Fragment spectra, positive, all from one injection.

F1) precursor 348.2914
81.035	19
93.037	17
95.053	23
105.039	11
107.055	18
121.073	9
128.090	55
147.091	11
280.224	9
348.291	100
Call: Precursor loses C5H8 to 280.224. No formula scored well. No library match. Elutes at 219 s.

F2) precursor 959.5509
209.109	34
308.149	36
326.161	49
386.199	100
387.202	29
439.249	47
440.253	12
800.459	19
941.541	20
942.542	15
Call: Best ion formula, uncertain: C47H75N8O13+. Elutes at 182 s.

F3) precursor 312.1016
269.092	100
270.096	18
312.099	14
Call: Precursor loses HNCO to 269.092. Tentative formulas, best first: C15H19ClNO4+ (score 0.10, explains 68%). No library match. Elutes at 200 s.

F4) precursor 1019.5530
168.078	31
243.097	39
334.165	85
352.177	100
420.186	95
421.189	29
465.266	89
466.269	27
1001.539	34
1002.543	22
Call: Precursor loses H2O to 1001.539. No formula scored well. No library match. Elutes at 201 s.

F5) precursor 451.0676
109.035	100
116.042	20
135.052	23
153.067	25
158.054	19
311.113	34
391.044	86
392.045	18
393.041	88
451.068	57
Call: Precursor loses C2H4O2 to 391.044. No formula scored well. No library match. Elutes at 234 s.

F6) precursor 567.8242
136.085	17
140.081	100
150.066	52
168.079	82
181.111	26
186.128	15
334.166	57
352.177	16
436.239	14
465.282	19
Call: No formula scored well. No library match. Elutes at 245 s.

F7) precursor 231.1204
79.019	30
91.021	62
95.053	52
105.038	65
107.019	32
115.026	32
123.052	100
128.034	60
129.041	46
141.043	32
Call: No formula scored well. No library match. Elutes at 195 s.

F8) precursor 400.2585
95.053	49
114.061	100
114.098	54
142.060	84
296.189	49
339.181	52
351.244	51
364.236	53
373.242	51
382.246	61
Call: Precursor loses H2O to 382.246, HCN to 373.242. Fragments with one fitting formula: 142.060 C5H8N3O2+. No formula scored well. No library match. Elutes at 239 s.

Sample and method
Source: Rivulariaceae (cyanobacteria)
Instrument: maXis
Study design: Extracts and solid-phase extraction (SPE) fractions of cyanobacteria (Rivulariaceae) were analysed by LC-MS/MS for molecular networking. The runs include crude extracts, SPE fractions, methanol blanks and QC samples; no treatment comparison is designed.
Method: C18 reversed phase LC-MS/MS, maXis Q-TOF, ESI
Study: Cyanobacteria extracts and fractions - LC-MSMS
